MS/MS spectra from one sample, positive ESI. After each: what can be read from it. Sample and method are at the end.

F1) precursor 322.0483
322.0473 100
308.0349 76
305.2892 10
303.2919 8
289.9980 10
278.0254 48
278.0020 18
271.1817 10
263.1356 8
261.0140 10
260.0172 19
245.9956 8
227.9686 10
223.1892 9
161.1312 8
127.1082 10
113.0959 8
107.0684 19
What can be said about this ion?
Tentative formulas, best first: C13H12N3O5S+ (score 0.25, explains 57%). RT 127 s.

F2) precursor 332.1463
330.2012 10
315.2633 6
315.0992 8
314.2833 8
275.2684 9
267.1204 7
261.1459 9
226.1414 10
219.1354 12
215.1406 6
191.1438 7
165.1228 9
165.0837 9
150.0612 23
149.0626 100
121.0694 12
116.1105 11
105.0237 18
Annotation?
Composition C18H22NO5+; not identified further. A better scan would help confirm this. Some main peaks are unassigned, so the spectrum may be mixed. RT 128 s.

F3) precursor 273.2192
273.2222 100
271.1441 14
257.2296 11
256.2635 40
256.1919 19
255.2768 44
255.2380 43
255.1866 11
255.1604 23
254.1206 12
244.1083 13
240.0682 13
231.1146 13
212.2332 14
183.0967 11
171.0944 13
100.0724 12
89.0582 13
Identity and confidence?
Neutral losses: NH3 to 256.1919. RT 133 s.

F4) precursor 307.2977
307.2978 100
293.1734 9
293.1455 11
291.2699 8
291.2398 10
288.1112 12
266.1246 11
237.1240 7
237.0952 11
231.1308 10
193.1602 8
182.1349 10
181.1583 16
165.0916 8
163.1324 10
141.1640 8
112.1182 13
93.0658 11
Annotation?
Small ions: 163.1324 C8H19O3+, 141.1640 C10H21+. RT 134 s.

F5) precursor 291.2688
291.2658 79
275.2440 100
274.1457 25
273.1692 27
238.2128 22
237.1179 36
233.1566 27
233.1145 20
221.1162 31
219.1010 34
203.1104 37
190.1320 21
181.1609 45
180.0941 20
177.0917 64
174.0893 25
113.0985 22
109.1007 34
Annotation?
Unassigned. RT 134 s.

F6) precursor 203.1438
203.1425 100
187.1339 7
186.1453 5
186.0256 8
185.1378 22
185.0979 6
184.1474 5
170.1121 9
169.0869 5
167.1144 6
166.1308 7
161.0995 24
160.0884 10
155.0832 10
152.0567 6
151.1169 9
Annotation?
Ion formula probably C14H19O+. This spectrum alone may not be enough to confirm it. RT 134 s.

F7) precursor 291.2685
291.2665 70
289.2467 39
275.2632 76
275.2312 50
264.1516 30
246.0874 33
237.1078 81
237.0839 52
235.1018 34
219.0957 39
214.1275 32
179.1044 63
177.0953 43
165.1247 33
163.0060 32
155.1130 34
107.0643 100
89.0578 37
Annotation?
No confident match or formula. RT 135 s.

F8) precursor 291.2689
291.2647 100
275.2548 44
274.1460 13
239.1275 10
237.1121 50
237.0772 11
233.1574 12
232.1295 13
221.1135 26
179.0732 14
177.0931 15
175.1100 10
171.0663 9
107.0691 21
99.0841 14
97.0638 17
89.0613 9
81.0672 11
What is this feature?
Small ions: 89.0613 C4H9O2+. Often a marker: 89.0613 (polyethylene glycol unit); isomers are possible. RT 136 s.

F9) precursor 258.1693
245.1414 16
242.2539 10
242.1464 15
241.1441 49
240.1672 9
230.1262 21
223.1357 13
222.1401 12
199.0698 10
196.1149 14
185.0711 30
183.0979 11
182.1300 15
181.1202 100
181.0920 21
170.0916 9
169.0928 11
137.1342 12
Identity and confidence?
Ion formula probably C13H24NO4+. Some main peaks are unassigned, so the spectrum may be mixed. RT 138 s.

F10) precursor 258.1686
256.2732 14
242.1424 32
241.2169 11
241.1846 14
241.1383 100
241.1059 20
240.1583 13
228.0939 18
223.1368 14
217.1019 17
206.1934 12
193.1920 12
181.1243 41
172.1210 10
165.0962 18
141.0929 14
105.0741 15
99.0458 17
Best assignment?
Ion formula probably C13H24NO4+. A better scan would help confirm this. RT 139 s.

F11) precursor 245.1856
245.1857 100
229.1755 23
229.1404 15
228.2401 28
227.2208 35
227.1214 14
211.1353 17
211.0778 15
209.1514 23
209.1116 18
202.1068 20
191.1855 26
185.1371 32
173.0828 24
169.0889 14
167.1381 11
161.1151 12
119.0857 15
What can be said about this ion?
Ion formula probably C12H25N2O3+. A better scan would help confirm this. Some main peaks are unassigned, so the spectrum may be mixed. RT 140 s.

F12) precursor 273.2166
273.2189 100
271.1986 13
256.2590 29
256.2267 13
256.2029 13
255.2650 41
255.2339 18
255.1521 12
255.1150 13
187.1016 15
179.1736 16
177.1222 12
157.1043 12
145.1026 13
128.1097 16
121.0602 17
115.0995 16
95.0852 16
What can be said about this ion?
No annotation. RT 140 s.

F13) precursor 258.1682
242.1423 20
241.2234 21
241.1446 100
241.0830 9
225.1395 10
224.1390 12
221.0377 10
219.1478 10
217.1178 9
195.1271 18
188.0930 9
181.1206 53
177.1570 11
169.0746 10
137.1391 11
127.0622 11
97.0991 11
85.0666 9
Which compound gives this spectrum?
Ion formula probably C13H24NO4+. A better scan would help confirm this. Estimated probability 0.83. RT 140 s.
Peak formulas, by exact mass: m/z 85.0666 C5H9O+ loss of C8H15NO3; m/z 181.1206 C11H17O2+ loss of C2H7NO2; m/z 188.0930 C8H14NO4+ loss of C5H10; m/z 241.1446 C13H21O4+ loss of NH3

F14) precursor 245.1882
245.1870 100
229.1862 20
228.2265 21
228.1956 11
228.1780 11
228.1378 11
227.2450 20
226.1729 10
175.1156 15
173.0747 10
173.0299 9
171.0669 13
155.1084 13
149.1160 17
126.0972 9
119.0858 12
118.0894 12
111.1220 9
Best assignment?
Ion formula probably C12H25N2O3+. A better scan would help confirm this. RT 141 s.

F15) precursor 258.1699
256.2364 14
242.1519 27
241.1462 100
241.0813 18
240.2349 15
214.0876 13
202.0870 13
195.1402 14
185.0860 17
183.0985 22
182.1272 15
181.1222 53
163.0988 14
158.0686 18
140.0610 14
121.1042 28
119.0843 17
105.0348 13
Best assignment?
Ion formula probably C13H24NO4+. RT 142 s.

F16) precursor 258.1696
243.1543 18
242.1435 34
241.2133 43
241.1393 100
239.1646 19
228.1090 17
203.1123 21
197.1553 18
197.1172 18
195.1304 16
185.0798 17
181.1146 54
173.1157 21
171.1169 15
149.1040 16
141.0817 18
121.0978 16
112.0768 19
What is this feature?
Ion formula probably C13H24NO4+. Some main peaks are unassigned, so the spectrum may be mixed. RT 145 s.

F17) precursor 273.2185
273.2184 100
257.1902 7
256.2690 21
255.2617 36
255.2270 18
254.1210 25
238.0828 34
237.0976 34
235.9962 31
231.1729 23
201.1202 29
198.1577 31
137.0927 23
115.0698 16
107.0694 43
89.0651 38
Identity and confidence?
Neutral losses: C3H6 to 231.1729. Small ions: 107.0694 C4H11O3+. RT 146 s.

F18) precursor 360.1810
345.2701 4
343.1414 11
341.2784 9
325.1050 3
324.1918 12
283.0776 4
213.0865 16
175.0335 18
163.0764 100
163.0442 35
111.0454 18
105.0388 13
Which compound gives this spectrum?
Composition C20H26NO5+; not identified further. A better scan would help confirm this. Estimated probability 0.92. RT 147 s.
Peak formulas, by exact mass: m/z 111.0454 C6H7O2+; m/z 163.0764 C10H11O2+ loss of C10H15NO3

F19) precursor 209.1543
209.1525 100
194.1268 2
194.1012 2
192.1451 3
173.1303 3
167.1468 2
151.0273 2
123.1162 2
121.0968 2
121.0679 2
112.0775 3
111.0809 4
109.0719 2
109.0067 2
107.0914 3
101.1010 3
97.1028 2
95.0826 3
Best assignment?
Ion formula probably C13H21O2+. A better scan would help confirm this. RT 149 s.

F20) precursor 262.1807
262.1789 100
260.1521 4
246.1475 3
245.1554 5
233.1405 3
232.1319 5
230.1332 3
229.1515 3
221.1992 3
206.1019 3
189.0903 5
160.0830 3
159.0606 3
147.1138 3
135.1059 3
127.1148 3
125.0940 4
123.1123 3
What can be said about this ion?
Ion formula probably C16H24NO2+. RT 149 s.

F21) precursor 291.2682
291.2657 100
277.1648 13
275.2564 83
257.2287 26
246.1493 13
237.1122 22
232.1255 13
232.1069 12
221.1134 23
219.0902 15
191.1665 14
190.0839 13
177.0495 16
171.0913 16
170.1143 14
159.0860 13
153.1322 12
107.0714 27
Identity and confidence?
Unknown. RT 150 s.

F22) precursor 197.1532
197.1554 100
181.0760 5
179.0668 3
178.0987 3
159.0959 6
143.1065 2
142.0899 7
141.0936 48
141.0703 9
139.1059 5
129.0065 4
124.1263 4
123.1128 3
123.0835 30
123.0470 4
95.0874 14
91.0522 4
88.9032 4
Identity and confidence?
Ion formula probably C12H21O2+. A better scan would help confirm this. RT 150 s.

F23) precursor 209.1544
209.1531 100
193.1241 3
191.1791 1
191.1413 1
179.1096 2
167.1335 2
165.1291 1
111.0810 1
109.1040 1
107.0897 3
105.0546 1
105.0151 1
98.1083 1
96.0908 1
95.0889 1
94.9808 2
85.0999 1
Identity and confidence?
Ion formula probably C13H21O2+. A better scan would help confirm this. RT 151 s.

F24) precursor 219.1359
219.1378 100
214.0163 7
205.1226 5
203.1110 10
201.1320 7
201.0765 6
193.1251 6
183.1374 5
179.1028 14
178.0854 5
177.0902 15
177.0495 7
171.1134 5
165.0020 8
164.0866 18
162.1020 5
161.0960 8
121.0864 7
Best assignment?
Ion formula probably C12H20NaO2+. Another ion of the same compound would help confirm this. RT 151 s.

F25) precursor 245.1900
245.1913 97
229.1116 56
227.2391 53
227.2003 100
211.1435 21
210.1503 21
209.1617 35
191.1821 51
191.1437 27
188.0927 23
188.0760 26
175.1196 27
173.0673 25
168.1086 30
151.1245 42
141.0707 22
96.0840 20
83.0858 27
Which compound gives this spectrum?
Small ions: 83.0858 C6H11+. RT 151 s.

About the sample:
Organism: Homo sapiens
Instrument: maXis
Material: skin swab
Extract: 80% methanol
Clinical group: deceased
Method: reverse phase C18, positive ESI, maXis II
Treatment: decomposition of donor body outdoors
Project: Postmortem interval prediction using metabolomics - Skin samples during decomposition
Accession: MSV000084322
